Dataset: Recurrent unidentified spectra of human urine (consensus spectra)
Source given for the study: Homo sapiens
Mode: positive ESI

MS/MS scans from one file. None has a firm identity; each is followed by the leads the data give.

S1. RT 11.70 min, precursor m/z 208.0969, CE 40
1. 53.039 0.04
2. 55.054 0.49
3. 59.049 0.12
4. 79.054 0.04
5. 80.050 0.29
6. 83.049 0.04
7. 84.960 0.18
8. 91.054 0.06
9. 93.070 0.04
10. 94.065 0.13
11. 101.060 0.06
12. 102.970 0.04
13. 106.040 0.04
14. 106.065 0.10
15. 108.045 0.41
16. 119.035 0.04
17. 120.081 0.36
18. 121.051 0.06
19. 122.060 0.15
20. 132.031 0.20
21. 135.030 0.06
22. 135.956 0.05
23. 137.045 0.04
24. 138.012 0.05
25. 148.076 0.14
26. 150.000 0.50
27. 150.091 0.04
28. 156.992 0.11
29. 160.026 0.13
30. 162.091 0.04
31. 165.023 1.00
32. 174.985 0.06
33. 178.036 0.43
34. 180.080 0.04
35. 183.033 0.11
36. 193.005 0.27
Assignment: Best ion formula, uncertain: C11H14NO3+. Much of the strong signal is not assigned to this ion.

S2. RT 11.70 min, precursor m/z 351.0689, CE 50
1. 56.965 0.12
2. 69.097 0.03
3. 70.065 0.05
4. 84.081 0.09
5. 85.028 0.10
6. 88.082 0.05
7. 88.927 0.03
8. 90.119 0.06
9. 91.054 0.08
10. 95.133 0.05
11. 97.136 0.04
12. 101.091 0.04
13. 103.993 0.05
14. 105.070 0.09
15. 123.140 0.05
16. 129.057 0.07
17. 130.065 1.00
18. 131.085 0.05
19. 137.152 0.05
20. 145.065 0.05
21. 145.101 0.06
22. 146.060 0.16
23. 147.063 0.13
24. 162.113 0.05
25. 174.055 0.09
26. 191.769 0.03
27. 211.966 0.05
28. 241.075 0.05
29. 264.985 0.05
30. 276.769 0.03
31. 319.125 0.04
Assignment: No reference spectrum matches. No formula scored well. By mass alone: 146.060 C9H8NO+, 145.101 C11H13+, 131.085 C10H11+, 130.065 C9H8N+, 105.070 C8H9+, 91.054 C7H7+, 85.028 C4H5O2+, 84.081 C5H10N+, 70.065 C4H8N+. Often a marker: 130.065 (indole methylene); isomers are possible.

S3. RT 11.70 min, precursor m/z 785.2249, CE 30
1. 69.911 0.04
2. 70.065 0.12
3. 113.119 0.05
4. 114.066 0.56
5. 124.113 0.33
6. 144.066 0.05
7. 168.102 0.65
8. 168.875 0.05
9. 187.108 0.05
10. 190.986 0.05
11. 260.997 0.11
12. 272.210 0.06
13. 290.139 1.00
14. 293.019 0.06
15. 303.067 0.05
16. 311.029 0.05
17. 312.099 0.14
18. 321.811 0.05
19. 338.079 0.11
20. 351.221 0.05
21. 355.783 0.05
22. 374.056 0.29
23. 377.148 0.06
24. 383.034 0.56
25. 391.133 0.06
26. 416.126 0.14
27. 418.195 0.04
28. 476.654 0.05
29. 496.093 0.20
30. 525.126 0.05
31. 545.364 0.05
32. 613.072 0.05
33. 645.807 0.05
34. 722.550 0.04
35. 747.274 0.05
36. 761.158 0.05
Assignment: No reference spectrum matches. No formula scored well. By mass alone: 168.102 C9H14NO2+, 144.066 C6H10NO3+, 124.113 C8H14N+, 114.066 C4H8N3O+, 70.065 C4H8N+.

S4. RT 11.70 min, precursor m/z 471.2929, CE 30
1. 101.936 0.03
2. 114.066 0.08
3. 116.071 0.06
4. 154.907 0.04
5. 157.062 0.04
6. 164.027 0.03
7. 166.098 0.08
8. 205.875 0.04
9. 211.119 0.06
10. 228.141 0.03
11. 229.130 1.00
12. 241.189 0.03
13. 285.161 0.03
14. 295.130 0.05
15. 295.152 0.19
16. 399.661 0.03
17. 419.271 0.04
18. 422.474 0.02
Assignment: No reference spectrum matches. No formula scored well. By mass alone: 166.098 C8H12N3O+, 116.071 C5H10NO2+, 114.066 C4H8N3O+.

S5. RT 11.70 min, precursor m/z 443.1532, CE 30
1. 63.956 0.04
2. 106.938 0.06
3. 173.885 0.06
4. 177.902 0.08
5. 188.899 0.04
6. 233.092 0.12
7. 234.096 0.09
8. 267.030 0.06
9. 267.090 0.17
10. 267.121 1.00 C12H20NaO5+
11. 267.157 0.17 C13H24NaO4+
12. 285.102 0.21
13. 338.749 0.07
14. 349.153 0.04
15. 354.945 0.05
16. 399.181 0.06
17. 416.882 0.06
18. 427.081 0.07
Assignment: Best ion formula, uncertain: C18H28NaO11+. A better scan would help confirm this. Estimated probability 0.85.

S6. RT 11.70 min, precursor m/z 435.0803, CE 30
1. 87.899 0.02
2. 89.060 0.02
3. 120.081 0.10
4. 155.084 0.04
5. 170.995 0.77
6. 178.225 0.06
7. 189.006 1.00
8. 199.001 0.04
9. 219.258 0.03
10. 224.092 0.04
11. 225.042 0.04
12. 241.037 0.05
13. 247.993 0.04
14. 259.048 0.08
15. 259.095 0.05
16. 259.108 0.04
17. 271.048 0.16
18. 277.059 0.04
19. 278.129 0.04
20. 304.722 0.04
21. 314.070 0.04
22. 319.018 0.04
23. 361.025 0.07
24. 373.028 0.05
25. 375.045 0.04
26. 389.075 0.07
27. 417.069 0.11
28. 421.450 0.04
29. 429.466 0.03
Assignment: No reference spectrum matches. Tentative formulas, best first: C16H20ClN2O10+, score 0.36. Neutral losses: H2O to 417.069. By mass alone: 120.081 C8H10N+.

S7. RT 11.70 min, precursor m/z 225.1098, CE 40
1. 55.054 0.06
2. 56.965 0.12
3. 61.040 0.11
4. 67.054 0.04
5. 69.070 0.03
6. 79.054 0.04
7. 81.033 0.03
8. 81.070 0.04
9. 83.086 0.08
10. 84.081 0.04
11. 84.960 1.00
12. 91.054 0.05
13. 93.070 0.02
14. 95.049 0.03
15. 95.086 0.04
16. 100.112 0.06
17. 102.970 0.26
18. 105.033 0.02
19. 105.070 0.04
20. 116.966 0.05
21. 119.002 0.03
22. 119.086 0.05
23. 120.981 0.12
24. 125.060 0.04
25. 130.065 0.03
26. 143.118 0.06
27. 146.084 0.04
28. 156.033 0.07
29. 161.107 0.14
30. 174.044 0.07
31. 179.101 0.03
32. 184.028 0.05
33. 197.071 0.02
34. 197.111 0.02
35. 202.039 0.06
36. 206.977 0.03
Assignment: Best ion formula, uncertain: C10H18NaO4+. May be an in-source fragment. Much of the strong signal is not assigned to this ion.

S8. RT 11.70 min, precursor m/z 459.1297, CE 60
1. 134.046 0.13 C5H4N5+
2. 152.057 0.03
3. 160.990 0.02
4. 165.023 0.12 C6H5N4S+
5. 167.026 0.02
6. 180.011 0.01
7. 182.050 1.00 C6H8N5S+
8. 208.029 0.86 C7H6N5OS+
Assignment: [M+H]+ of C16H22N6O8S, probably CSc1nc(NC(=O)NC(C(=O)O)C(C)O)c2ncn(C3OC(CO)C(O)C3O)c2n1. Estimated probability 0.71.
Structure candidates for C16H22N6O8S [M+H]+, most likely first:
CSc1nc(NC(=O)NC(C(=O)O)C(C)O)c2ncn(C3OC(CO)C(O)C3O)c2n1: 0.71
none of these: 0.29

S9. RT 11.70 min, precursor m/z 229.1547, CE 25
1. 58.065 0.01 C3H8N+
2. 60.081 0.03 C3H10N+
3. 70.065 0.05 C4H8N+
4. 81.070 0.01 C6H9+
5. 109.065 0.01 C7H9O+
6. 114.055 0.01 C5H8NO2+
7. 124.076 0.01 C7H10NO+
8. 142.086 0.12 C7H12NO2+ (loss of C4H9NO)
9. 143.089 0.01
10. 170.081 0.01 C8H12NO3+ (loss of C3H9N)
11. 183.092 0.01
12. 205.989 0.03
13. 206.012 0.02
14. 224.023 0.01
15. 229.155 1.00 precursor
Assignment: [M]+ of C11H21N2O3; best candidate, uncertain: Tmap, CC(C(=O)N1CCCC1C(=O)[O-])[N+](C)(C)C. Estimated probability 0.69.
Structure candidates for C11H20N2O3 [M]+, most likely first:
Tmap, CC(C(=O)N1CCCC1C(=O)[O-])[N+](C)(C)C: 0.69
none of these: 0.31

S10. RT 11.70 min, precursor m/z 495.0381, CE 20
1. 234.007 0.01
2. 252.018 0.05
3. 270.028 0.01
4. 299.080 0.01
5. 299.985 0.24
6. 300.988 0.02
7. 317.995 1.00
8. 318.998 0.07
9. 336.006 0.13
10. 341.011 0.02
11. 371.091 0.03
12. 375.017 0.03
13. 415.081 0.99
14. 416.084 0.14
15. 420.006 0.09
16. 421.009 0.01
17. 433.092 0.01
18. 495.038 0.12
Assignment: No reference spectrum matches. Tentative formulas, best first: C16H19N2O12S2+, score 0.12. Neutral losses: SO3 to 415.081.

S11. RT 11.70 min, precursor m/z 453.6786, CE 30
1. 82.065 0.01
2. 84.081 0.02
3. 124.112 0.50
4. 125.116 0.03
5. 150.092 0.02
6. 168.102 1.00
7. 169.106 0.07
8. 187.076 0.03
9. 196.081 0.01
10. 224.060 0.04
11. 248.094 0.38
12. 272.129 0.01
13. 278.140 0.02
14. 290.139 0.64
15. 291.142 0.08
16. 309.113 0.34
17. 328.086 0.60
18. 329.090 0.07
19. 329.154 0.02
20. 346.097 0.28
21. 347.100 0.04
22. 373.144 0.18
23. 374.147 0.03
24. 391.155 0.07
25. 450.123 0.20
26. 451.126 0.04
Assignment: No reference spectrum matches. No formula scored well. By mass alone: 168.102 C9H14NO2+, 124.112 C8H14N+.

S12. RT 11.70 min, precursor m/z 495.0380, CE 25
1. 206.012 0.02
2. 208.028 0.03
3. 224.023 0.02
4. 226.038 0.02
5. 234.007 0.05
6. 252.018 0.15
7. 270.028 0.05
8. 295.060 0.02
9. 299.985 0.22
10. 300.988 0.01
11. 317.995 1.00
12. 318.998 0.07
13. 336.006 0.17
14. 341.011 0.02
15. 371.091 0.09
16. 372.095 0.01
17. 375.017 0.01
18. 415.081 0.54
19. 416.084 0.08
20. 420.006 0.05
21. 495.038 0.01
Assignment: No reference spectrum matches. Tentative formulas, best first: C16H19N2O12S2+, score 0.11. Neutral losses: SO3 to 415.081.

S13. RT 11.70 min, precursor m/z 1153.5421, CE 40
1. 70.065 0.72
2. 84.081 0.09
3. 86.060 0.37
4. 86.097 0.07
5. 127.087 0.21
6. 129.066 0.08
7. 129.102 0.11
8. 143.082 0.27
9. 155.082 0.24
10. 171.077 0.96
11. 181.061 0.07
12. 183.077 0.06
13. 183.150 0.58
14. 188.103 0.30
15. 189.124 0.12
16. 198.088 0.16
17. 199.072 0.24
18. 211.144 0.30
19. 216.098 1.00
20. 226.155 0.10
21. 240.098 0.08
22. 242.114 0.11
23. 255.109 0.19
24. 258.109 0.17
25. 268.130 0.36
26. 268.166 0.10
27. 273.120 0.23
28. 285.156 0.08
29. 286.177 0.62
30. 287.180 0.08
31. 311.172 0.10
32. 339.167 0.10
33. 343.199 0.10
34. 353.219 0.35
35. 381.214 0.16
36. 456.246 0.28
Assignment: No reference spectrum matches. No formula scored well. By mass alone: 171.077 C7H11N2O3+, 155.082 C7H11N2O2+, 143.082 C6H11N2O2+, 129.102 C6H13N2O+, 129.066 C5H9N2O2+, 127.087 C6H11N2O+, 86.097 C5H12N+, 86.060 C4H8NO+, 84.081 C5H10N+, 70.065 C4H8N+. Often a marker: 70.065 (proline immonium); isomers are possible.

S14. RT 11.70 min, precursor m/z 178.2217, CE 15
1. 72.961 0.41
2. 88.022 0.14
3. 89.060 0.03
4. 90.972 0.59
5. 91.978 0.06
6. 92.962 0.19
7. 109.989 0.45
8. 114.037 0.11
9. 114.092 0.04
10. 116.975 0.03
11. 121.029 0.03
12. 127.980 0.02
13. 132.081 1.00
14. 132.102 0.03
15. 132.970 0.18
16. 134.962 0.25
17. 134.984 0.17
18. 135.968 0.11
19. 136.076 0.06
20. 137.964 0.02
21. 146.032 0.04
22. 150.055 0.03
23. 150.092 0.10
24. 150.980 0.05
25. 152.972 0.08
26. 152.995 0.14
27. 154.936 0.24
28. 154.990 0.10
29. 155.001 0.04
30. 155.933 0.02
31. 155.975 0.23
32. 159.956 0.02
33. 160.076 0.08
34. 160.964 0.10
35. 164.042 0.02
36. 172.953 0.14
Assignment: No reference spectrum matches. No formula scored well.

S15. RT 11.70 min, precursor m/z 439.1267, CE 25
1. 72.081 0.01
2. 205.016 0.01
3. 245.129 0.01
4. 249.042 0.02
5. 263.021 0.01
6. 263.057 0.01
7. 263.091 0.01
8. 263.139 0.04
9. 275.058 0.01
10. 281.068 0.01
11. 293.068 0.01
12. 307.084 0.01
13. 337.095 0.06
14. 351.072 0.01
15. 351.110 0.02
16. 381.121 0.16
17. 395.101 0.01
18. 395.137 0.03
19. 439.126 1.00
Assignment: Reads as iron adduct ion (FeC16H31O10+). A better scan would help confirm this. Estimated probability 0.72.

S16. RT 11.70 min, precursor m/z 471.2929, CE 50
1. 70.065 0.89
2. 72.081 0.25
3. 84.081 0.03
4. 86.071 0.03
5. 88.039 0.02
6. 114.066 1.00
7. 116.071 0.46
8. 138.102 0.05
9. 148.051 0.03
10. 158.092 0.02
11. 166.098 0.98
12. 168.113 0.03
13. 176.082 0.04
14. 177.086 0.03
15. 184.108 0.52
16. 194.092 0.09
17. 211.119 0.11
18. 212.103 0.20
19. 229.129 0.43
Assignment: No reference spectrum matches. Tentative formulas, best first: C21H39N6O6+, score 0.23. By mass alone: 166.098 C8H12N3O+, 138.102 C7H12N3+, 116.071 C5H10NO2+, 114.066 C4H8N3O+, 72.081 C4H10N+, 70.065 C4H8N+. Often a marker: 70.065 (proline immonium); isomers are possible.
